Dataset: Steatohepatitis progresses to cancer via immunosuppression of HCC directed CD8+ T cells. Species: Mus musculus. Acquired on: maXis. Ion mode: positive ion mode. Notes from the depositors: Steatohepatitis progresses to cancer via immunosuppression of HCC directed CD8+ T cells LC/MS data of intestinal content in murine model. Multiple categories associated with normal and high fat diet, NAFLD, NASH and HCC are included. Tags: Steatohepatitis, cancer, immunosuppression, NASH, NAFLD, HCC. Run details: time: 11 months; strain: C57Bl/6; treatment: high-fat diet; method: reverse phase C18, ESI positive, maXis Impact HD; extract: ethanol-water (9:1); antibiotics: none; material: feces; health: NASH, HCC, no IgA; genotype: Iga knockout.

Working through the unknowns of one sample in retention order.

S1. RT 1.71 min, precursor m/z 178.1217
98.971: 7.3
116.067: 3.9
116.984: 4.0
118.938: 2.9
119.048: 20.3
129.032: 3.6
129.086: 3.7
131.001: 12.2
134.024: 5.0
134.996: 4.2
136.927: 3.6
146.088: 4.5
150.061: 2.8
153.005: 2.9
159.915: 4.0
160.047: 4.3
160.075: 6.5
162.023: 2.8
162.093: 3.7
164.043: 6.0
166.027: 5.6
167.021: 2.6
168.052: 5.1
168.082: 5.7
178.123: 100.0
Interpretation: Composition C11H16NO+; not identified further. A better scan would help confirm this.

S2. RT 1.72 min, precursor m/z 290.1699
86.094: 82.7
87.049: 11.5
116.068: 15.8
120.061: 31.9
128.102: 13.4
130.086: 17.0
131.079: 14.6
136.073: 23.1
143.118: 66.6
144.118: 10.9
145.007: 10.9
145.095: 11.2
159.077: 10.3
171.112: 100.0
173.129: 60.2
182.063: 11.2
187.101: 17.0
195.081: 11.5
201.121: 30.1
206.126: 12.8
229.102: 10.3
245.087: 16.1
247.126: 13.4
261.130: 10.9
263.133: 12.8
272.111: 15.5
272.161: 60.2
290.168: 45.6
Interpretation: Composition C12H24N3O5+; not identified further. A better scan would help confirm this.

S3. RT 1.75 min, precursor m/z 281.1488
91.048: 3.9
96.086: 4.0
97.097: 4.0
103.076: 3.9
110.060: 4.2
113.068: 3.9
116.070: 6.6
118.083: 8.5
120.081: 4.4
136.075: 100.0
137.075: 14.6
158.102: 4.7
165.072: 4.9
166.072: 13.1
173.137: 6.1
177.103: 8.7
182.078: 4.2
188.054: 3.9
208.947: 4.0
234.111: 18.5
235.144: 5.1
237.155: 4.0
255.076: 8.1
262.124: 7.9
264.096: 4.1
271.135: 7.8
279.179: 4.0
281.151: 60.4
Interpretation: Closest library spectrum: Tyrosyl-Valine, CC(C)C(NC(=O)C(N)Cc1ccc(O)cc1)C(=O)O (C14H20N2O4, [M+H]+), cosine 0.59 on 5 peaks; too weak to name it. Candidate ion formulas, none certain: C14H21N2O4+ 0.62. If right, neutral C14H20N2O4, [M+H]+. If C14H21N2O4+: fragments: 235.144 C13H19N2O2+, 234.111 C13H16NO3+, 136.075 C8H10NO+, 120.081 C8H10N+, 116.070 C5H10NO2+, 110.060 C6H8NO+.

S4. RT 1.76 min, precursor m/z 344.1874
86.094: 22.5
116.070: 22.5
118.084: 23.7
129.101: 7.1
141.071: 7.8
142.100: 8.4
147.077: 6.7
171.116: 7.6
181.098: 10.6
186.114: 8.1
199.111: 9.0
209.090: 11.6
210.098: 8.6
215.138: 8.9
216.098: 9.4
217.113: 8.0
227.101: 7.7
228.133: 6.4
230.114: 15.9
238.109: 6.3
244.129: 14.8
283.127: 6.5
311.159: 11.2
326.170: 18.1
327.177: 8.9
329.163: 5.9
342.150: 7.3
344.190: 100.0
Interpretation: By mass alone: 171.116 C13H15+, 116.070 C5H10NO2+.

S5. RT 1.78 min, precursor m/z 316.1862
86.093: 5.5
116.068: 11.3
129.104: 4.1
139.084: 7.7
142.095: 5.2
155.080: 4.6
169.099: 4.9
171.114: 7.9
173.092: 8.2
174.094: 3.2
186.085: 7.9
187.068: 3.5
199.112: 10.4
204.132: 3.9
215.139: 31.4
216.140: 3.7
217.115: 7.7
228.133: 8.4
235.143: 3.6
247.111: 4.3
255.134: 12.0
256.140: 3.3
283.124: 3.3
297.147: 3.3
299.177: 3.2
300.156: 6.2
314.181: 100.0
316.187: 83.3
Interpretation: Composition C14H26N3O5+; not identified further. A better scan would help confirm this.

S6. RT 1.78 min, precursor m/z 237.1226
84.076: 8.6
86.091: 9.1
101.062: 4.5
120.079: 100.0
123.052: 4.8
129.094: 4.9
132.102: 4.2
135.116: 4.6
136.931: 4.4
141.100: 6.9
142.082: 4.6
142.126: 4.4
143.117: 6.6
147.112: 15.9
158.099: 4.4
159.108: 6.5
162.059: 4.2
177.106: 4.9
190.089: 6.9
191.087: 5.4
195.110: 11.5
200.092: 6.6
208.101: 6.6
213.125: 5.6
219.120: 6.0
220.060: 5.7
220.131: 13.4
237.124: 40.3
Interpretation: Composition C12H17N2O3+; not identified further. A better scan would help confirm this.

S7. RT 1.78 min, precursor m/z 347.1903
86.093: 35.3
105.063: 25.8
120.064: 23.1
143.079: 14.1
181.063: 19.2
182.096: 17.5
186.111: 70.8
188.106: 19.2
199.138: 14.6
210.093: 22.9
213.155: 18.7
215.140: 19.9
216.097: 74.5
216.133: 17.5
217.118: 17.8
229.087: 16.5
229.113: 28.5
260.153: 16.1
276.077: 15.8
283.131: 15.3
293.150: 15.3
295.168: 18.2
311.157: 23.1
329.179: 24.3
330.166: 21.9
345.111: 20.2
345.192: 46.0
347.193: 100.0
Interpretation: Best ion formula, uncertain: C14H27N4O6+. A better scan would help confirm this.

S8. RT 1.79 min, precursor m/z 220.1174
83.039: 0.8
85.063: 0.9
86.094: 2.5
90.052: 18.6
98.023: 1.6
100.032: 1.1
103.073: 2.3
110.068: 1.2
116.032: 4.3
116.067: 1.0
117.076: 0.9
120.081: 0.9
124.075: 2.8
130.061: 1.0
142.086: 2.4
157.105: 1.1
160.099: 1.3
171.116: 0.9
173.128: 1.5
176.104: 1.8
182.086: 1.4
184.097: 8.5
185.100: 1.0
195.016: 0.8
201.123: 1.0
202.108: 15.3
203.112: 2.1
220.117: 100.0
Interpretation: Composition C9H18NO5+; not identified further. A better scan would help confirm this.

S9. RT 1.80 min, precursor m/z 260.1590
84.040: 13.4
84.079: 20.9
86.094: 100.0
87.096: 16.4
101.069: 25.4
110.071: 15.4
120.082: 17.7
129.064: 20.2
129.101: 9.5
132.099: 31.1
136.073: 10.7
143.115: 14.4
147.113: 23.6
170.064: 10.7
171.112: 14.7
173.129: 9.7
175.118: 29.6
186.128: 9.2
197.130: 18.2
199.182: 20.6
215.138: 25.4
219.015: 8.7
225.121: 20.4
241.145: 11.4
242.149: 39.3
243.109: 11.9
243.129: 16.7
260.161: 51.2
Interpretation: Losses from the precursor: H2O + NH3 to 225.121, CH3NO to 215.138.

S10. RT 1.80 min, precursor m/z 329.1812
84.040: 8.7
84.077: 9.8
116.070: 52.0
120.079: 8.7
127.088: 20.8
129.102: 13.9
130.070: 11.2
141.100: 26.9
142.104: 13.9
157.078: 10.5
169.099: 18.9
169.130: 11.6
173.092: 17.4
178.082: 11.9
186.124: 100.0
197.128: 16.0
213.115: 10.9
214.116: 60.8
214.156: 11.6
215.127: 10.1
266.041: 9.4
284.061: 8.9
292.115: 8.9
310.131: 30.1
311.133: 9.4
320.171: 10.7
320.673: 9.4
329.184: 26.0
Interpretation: Likely formula C14H24N4O5 ([M+H]+, ion C14H25N4O5+). A better scan would help confirm this.
Assigned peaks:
  116.070 = C5H10NO2+
  129.102 = C6H13N2O+
  173.092 = C7H13N2O3+
  178.082 = C5H12N3O4+
  186.124 = C8H16N3O2+
  197.128 = C10H17N2O2+
  215.127 = C11H19O4+
  329.184 = C14H25N4O5+ (precursor)
Chance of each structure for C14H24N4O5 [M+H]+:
  Asn-Val-Pro, CC(C)C(NC(=O)C(N)CC(N)=O)C(=O)N1CCCC1C(=O)O: 0.14
  other: 0.86

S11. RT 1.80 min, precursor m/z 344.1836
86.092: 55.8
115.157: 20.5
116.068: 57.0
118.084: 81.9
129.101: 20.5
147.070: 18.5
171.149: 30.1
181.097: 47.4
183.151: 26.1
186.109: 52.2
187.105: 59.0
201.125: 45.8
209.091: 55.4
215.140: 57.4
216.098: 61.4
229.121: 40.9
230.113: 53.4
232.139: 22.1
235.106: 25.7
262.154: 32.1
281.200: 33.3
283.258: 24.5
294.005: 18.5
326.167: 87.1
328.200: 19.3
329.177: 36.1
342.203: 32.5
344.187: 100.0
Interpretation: Losses from the precursor: C5H7NO3 to 215.140. By mass alone: 171.149 C9H19N2O+.

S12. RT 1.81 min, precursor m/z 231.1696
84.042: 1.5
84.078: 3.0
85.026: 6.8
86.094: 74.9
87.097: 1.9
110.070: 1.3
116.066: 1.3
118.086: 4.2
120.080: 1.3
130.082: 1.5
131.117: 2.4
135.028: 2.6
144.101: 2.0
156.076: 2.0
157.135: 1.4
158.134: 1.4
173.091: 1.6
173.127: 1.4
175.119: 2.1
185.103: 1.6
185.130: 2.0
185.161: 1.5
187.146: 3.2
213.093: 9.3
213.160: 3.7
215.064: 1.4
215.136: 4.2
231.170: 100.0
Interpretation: Composition C11H23N2O3+; not identified further. A better scan would help confirm this.

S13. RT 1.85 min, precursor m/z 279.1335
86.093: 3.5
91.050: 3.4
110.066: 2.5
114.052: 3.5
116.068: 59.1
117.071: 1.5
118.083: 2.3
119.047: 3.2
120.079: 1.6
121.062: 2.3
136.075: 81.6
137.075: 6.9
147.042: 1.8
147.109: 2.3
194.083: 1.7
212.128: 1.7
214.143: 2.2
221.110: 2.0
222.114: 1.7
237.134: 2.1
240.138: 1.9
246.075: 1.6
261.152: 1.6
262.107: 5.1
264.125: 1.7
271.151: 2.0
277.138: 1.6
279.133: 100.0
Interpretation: Likely formula C14H18N2O4 ([M+H]+, ion C14H19N2O4+). A better scan would help confirm this.
Assigned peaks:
  91.050 = C2H7N2O2+
  136.075 = C8H10NO+
  262.107 = C14H16NO4+
  279.133 = C14H19N2O4+ (precursor)
Chance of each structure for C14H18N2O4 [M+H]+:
  tyrosyl-proline, NC(Cc1ccc(O)cc1)C(=O)N1CCCC1C(=O)O: 0.16
  other: 0.84

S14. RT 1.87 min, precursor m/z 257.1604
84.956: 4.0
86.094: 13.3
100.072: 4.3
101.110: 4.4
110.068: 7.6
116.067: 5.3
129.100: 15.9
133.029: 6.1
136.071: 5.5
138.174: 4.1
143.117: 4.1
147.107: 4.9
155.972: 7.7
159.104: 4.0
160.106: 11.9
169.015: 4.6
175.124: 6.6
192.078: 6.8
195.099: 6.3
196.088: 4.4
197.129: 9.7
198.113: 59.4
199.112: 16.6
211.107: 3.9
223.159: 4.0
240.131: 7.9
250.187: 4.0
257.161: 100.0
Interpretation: Composition C11H21N4O3+; not identified further. A better scan would help confirm this.

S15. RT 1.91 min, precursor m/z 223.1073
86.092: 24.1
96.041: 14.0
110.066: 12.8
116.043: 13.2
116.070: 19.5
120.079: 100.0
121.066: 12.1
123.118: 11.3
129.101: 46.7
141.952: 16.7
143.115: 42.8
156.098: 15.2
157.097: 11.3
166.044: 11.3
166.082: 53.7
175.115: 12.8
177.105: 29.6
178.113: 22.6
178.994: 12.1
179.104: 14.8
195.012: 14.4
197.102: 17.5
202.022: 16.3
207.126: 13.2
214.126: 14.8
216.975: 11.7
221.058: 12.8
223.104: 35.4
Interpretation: Best ion formula, uncertain: C11H15N2O3+. Some main peaks are unassigned, so the spectrum may be mixed.

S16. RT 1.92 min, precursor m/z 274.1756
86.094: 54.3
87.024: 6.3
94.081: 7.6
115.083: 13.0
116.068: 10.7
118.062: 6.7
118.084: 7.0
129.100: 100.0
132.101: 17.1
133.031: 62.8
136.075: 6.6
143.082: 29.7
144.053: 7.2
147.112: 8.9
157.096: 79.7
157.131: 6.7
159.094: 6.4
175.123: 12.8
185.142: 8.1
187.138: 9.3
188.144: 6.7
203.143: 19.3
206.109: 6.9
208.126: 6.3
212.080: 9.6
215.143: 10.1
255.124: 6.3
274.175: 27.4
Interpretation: Composition C12H24N3O4+; not identified further. A better scan would help confirm this.

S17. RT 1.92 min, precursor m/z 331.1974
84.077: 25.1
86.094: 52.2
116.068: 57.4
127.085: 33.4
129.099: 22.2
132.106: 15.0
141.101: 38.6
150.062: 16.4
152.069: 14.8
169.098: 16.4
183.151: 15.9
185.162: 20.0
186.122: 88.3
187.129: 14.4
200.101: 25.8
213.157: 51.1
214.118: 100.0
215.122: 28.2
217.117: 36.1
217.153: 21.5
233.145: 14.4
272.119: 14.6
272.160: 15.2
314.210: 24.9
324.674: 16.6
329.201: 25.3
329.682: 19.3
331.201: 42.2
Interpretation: Best ion formula, uncertain: C14H27N4O5+.

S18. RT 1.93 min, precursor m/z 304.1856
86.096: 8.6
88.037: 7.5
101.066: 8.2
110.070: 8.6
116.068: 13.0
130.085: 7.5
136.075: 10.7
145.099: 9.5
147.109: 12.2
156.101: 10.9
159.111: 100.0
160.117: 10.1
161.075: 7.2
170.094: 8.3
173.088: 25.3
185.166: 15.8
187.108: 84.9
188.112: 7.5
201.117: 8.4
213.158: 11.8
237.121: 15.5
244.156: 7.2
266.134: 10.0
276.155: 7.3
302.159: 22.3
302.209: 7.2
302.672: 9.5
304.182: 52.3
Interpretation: By mass alone: 110.070 C5H8N3+, 86.096 C5H12N+.

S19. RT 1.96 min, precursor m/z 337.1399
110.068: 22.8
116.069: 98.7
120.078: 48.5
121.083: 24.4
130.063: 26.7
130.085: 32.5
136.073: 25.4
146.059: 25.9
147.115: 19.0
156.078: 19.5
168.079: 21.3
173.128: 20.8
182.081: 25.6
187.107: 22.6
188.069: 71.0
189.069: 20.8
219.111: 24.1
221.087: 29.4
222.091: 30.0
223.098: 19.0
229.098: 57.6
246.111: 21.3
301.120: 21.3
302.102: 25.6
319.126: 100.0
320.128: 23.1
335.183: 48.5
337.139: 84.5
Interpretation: Best ion formula, uncertain: C16H21N2O6+. A better scan would help confirm this.
